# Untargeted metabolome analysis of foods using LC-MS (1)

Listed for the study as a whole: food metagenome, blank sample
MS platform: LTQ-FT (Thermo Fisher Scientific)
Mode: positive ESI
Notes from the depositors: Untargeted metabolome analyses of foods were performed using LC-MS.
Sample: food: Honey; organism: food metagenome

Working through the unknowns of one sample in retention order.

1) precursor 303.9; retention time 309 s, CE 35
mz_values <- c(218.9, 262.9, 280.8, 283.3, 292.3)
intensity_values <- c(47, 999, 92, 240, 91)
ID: Reads as inorganic or metal-containing ion.

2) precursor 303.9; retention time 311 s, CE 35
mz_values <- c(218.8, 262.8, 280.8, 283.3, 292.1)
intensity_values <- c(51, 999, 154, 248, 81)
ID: Reads as inorganic or metal-containing ion.

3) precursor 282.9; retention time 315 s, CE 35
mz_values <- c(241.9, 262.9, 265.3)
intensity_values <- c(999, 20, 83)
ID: Reads as inorganic or metal-containing ion.

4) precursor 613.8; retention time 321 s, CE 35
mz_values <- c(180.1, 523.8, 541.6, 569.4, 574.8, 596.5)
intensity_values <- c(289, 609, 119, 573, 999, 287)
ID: Reads as inorganic or metal-containing ion. The spectrum may be mixed.

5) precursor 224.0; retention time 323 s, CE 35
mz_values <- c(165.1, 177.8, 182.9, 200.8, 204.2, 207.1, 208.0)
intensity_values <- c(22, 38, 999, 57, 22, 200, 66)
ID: Reads as inorganic or metal-containing ion.

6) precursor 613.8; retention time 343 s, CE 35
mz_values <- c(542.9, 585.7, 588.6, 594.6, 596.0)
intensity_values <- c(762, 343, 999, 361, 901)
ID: Reads as inorganic or metal-containing ion. The spectrum may be mixed.

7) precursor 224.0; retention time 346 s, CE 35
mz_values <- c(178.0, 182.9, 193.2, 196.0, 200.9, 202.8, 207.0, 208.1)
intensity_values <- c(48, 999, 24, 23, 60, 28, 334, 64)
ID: Reads as inorganic or metal-containing ion. The spectrum may be mixed.

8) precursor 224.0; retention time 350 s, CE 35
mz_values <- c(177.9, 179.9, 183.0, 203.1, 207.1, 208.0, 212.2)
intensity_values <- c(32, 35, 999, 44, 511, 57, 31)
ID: Reads as inorganic or metal-containing ion. This scan alone may not settle the call.

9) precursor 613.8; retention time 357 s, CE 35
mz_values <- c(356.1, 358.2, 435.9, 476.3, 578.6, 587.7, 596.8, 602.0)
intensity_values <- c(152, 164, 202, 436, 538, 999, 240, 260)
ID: Reads as inorganic or metal-containing ion. The spectrum may be mixed.

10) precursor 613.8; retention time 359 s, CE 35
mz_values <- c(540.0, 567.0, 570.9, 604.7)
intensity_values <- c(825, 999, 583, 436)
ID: Reads as inorganic or metal-containing ion. The spectrum may be mixed.

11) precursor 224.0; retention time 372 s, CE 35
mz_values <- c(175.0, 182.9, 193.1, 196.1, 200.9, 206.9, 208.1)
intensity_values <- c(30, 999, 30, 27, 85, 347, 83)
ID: Reads as inorganic or metal-containing ion. The spectrum may be mixed.

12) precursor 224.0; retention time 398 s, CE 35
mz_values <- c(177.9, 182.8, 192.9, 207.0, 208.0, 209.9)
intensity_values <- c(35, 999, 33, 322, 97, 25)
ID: Reads as inorganic or metal-containing ion. This scan alone may not settle the call.

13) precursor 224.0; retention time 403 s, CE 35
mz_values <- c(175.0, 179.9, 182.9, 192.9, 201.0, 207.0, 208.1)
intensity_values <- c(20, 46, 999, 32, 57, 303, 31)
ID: Reads as inorganic or metal-containing ion.

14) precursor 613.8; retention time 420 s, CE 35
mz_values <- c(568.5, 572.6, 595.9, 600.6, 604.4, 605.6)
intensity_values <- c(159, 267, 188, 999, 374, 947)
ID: Reads as inorganic or metal-containing ion. The spectrum may be mixed.

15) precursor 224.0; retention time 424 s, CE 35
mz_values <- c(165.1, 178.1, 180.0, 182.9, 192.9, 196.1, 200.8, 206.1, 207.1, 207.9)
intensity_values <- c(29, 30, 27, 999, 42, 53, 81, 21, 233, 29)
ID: Reads as inorganic or metal-containing ion. The spectrum may be mixed.

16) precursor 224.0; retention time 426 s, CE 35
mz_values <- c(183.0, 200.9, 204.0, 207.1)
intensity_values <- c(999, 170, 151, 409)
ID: Reads as inorganic or metal-containing ion. This scan alone may not settle the call.

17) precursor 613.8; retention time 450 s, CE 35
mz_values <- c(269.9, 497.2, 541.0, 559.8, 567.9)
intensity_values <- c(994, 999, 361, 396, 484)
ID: Reads as inorganic or metal-containing ion. The spectrum may be mixed.

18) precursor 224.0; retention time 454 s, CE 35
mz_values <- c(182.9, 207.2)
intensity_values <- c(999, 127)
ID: Reads as inorganic or metal-containing ion.

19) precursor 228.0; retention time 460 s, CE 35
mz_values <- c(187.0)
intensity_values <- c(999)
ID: Reads as inorganic or metal-containing ion.

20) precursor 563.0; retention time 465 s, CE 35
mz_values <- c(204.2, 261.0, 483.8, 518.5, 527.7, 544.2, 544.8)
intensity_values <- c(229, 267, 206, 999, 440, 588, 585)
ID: Reads as inorganic or metal-containing ion.

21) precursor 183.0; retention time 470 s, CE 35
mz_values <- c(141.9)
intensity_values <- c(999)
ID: Reads as inorganic or metal-containing ion.

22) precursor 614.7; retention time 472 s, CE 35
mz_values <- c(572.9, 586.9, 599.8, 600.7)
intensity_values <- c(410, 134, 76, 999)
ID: Reads as inorganic or metal-containing ion.
